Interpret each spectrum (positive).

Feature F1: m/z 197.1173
data = [(197.116,100,"precursor"),(179.106,54,"C11H15O2+ (H2O lost)"),(135.116,26,"C10H15+ (CH2O3 lost)"),(151.075,16,"C9H11O2+ (C2H6O lost)"),(161.095,14,"C11H13O+ (2 H2O lost)"),(137.059,7,"C8H9O2+ (C3H8O lost)"),(123.043,6,"C7H7O2+ (C4H10O lost)"),(179.069,6),(155.069,5,"C8H11O3+ (C3H6 lost)"),(169.085,5,"C9H13O3+ (C2H4 lost)"),(192.144,5),(123.080,5,"C8H11O+ (C3H6O2 lost)")]
ID: [M+H]+ of C11H16O3; best candidate, uncertain: Loliolide, CC1(C)CC(O)CC2(C)OC(=O)C=C12. RT 0.4 min.
Chance of each structure for C11H16O3 [M+H]+: 0.59 Loliolide, CC1(C)CC(O)CC2(C)OC(=O)C=C12; 0.41 none of these

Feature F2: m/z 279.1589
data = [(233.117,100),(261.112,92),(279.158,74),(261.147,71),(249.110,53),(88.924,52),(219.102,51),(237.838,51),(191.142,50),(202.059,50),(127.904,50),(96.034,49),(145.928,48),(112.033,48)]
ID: Ion C16H23O4+, likely [M+H]+ of C16H22O4; structure open. RT 0.5 min.

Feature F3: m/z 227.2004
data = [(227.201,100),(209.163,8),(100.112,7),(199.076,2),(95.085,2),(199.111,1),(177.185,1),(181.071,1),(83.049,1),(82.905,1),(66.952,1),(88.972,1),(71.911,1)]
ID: Ion formula probably C14H27O2+. This spectrum alone may not be enough to confirm it. RT 0.5 min.

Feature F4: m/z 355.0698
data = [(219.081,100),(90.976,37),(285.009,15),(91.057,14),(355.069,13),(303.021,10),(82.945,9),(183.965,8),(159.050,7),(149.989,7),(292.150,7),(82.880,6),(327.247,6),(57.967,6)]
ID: Likely inorganic or metal-containing ion. A better scan would help confirm this. RT 0.6 min.

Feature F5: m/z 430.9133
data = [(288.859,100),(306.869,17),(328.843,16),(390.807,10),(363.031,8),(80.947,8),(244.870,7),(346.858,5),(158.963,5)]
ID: Likely inorganic or metal-containing ion. A better scan would help confirm this. RT 0.6 min.

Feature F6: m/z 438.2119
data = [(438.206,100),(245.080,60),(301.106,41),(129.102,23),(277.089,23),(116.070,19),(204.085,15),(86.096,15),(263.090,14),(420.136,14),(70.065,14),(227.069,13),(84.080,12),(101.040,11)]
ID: Small ions: 129.102 C6H13N2O+, 116.070 C5H10NO2+, 86.096 C5H12N+, 84.080 C5H10N+, 70.065 C4H8N+. Possible markers: 86.096 (leucine or isoleucine immonium), 84.080 (lysine or pipecolate immonium), 70.065 (proline immonium). RT 0.6 min.

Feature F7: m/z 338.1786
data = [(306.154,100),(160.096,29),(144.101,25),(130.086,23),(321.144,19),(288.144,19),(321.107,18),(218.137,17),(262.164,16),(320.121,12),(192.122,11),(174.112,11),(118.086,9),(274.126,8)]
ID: Small ions: 174.112 C8H16NO3+, 160.096 C7H14NO3+, 144.101 C7H14NO2+, 130.086 C6H12NO2+, 118.086 C5H12NO2+. RT 0.6 min.

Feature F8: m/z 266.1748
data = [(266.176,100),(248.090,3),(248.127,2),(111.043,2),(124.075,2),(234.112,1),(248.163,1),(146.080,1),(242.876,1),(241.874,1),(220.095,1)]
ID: Losses from the precursor: H2O to 248.163. Small ions: 146.080 C6H12NO3+, 124.075 C7H10NO+, 111.043 C6H7O2+. RT 0.7 min.

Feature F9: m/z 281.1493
data = [(281.149,100,"precursor"),(263.138,11,"C14H19N2O3+ (H2O lost)"),(245.128,3,"C14H17N2O2+ (2 H2O lost)"),(263.104,2),(237.122,1,"C12H17N2O3+ (C2H4O lost)"),(195.113,1),(188.925,1),(263.067,1),(193.134,1),(235.108,1,"C12H15N2O3+ (C2H6O lost)")]
ID: Ion formula probably C14H21N2O4+. A better scan would help confirm this. RT 0.7 min.

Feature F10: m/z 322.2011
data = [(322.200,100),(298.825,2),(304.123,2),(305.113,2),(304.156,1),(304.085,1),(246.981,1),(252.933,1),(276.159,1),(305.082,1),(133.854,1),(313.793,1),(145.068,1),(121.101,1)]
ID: Ion formula probably C18H28NO4+. RT 0.7 min.

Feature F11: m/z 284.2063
data = [(239.148,100,"C10H23O6+ (C2H7N lost)"),(133.085,89,"C6H13O3+"),(89.059,73,"C4H9O2+"),(266.174,19),(177.110,17),(151.095,16,"C6H15O4+"),(107.069,15,"C4H11O3+"),(134.089,14),(90.062,13),(266.136,10),(229.887,8),(74.936,8),(120.935,8),(253.986,7)]
ID: [M+NH4]+ of C12H26O6; best candidate, uncertain: 3,6,9,12,15-Pentaoxaheptadecan-1-ol, CCOCCOCCOCCOCCOCCO. RT 0.7 min.
Chance of each structure for C12H26O6 [M+NH4]+: 0.53 3,6,9,12,15-Pentaoxaheptadecan-1-ol, CCOCCOCCOCCOCCOCCO; 0.47 none of these

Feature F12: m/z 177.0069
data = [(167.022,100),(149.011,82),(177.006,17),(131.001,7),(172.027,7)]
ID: Likely metal adduct ion. RT 0.8 min.

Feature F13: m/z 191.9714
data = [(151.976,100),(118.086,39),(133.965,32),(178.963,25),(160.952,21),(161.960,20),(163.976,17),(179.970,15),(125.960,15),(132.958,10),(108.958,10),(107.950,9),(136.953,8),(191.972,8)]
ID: Likely inorganic or metal-containing ion. RT 0.8 min.

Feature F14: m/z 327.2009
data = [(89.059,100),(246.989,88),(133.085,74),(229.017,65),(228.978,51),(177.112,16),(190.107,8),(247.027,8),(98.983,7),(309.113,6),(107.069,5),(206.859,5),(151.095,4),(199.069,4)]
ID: Ion formula probably C14H31O8+. A better scan would help confirm this. RT 0.8 min.

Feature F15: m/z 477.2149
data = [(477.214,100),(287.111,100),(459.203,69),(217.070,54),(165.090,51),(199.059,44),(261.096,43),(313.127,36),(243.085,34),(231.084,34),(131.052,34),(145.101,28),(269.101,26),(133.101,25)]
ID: Ranked ion formulas (unconfirmed): C22H37O9S+, score 0.46. Losses from the precursor: H2O to 459.203. Small ions: 145.101 C11H13+, 133.101 C10H13+. RT 0.9 min.

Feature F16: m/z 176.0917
data = [(144.065,100,"C6H10NO3+ (CH4O lost)"),(116.070,92,"C5H10NO2+ (C2H4O2 lost)"),(84.044,44,"C4H6NO+ (C3H8O3 lost)"),(176.091,43,"precursor"),(159.064,21,"C7H11O4+ (NH3 lost)"),(158.080,17,"C7H12NO3+ (H2O lost)")]
ID: [M+H]+ of C7H13NO4; best candidate, uncertain: dimethyl 2-aminopentanedioate, COC(=O)CCC(N)C(=O)OC. RT 0.9 min.
Chance of each structure for C7H13NO4 [M+H]+: 0.70 dimethyl 2-aminopentanedioate, COC(=O)CCC(N)C(=O)OC; 0.30 none of these

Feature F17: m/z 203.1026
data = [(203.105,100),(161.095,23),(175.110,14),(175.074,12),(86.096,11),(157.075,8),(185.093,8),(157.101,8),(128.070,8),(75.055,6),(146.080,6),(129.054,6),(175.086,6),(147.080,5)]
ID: Losses from the precursor: C2H5NO2 to 128.070. Small ions: 146.080 C6H12NO3+, 129.054 C6H9O3+, 128.070 C6H10NO2+, 86.096 C5H12N+, 75.055 C2H7N2O+. Possible markers: 86.096 (leucine or isoleucine immonium). RT 1.0 min.

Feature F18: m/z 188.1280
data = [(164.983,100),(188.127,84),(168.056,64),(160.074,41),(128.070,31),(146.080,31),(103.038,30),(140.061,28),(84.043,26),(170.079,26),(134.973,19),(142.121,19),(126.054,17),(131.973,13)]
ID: Ion formula probably C9H18NO3+. RT 1.0 min.

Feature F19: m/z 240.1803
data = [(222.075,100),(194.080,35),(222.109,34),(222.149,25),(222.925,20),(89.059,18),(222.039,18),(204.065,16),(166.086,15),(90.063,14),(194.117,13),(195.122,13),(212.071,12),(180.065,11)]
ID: Composition C10H26NO5+; not identified further. A better scan would help confirm this. RT 1.1 min.

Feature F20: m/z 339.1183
data = [(339.116,100,"precursor"),(321.106,28,"C15H17N2O6+ (H2O lost)"),(293.111,11,"C14H17N2O5+ (CH2O2 lost)"),(321.143,10),(322.087,8),(303.097,5,"C15H15N2O5+ (2 H2O lost)"),(321.070,5),(275.103,5),(277.117,5,"C14H17N2O4+ (CH2O3 lost)"),(279.096,4,"C13H15N2O5+ (C2H4O2 lost)"),(260.090,3,"C14H14NO4+ (CH5NO3 lost)"),(276.084,3),(294.095,3,"C14H16NO6+ (CH3NO lost)"),(311.123,3,"C14H19N2O6+ (CO lost)")]
ID: Ion C15H19N2O7+, likely [M+H]+ of C15H18N2O7; structure open. RT 1.1 min.

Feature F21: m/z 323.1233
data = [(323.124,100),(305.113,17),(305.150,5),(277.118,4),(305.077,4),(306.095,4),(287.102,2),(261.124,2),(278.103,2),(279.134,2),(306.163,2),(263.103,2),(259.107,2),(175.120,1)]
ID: Composition C15H19N2O6+; not identified further. RT 1.1 min.

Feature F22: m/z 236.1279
data = [(236.127,100,"precursor"),(218.080,3),(218.117,2,"C13H16NO2+ (H2O lost)"),(152.042,1),(190.085,1,"C11H12NO2+ (C2H6O lost)"),(192.101,1,"C11H14NO2+ (C2H4O lost)"),(116.071,1,"C5H10NO2+"),(208.096,1,"C11H14NO3+ (C2H4 lost)"),(142.086,1,"C7H12NO2+ (C6H6O lost)"),(176.106,1,"C11H14NO+ (C2H4O2 lost)"),(219.082,1),(176.070,1,"C10H10NO2+ (C3H8O lost)")]
ID: Ion formula probably C13H18NO3+. RT 1.1 min.

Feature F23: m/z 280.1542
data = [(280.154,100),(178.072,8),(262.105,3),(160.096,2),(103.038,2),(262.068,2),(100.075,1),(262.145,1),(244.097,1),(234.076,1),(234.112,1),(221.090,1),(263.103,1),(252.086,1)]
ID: Ion formula probably C15H22NO4+. A better scan would help confirm this. RT 1.2 min.

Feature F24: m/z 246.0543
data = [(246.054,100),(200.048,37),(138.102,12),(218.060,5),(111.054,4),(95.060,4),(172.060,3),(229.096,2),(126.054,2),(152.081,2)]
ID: Ranked ion formulas (unconfirmed): C8H12N3O4S+, score 0.96. The first would be C8H11N3O4S as [M+H]+. Under C8H12N3O4S+: fragment formulas: 200.048 C7H10N3O2S+, 172.060 C7H10NO4+, 152.081 C7H10N3O+, 138.102 C7H12N3+, 126.054 C6H8NO2+, 111.054 C5H7N2O+, 95.060 C5H7N2+. Losses from the precursor: CO to 218.060, CH2O2 to 200.048. RT 1.2 min.

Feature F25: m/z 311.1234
data = [(311.122,100,"precursor"),(293.111,30,"C14H17N2O5+ (H2O lost)"),(293.158,10),(265.117,8,"C13H17N2O4+ (CH2O2 lost)"),(182.080,7,"C9H12NO3+"),(294.094,6),(293.076,6),(165.054,5,"C9H9O3+"),(251.103,5),(279.145,5),(136.075,5,"C8H10NO+"),(275.105,4),(86.096,4,"C5H12N+"),(247.107,4,"C13H15N2O3+ (CH2O2 + H2O lost)")]
ID: [M+H]+ of C14H18N2O6; a weak lead is NC(=O)CCC(NC(Cc1ccc(O)cc1)C(=O)O)C(=O)O or something close to it. RT 1.4 min.
Chance of each structure for C14H18N2O6 [M+H]+: 0.37 NC(=O)CCC(NC(Cc1ccc(O)cc1)C(=O)O)C(=O)O; 0.03 Glutamyltyrosine, NC(CCC(=O)NC(Cc1ccc(O)cc1)C(=O)O)C(=O)O; 0.60 none of these

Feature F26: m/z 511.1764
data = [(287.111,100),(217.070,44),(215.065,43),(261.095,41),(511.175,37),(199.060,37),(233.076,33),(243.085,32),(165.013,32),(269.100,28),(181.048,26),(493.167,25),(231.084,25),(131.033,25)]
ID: Small ions: 131.033 C5H7O4+. RT 1.4 min.

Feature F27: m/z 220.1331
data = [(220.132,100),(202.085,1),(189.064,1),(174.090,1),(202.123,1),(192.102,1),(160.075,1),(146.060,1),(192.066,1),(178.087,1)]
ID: Composition C13H18NO2+; not identified further. A better scan would help confirm this. RT 1.4 min.

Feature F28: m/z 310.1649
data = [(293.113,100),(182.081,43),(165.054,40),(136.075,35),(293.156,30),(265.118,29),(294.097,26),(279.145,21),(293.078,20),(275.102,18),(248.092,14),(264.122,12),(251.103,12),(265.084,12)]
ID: Ion formula probably C16H24NO5+. Much of the strong signal is not assigned to this ion. RT 1.4 min.

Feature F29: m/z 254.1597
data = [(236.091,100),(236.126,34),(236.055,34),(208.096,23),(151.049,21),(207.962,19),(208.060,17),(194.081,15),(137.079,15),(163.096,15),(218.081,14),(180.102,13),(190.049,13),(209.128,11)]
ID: Composition C10H24NO6+; not identified further. A better scan would help confirm this. RT 1.5 min.

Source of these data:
Source given for the study: environmental samples
Acquired on: LTQ Orbitrap Elite
Preparation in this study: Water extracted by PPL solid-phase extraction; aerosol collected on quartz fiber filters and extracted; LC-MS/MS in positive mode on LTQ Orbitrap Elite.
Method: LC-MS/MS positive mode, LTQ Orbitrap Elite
Extract: PPL solid-phase extraction
Setting: pier ocean water
Latitude and longitude as deposited: 32.87 N, 117.26 W
Material: seawater or river water
Study: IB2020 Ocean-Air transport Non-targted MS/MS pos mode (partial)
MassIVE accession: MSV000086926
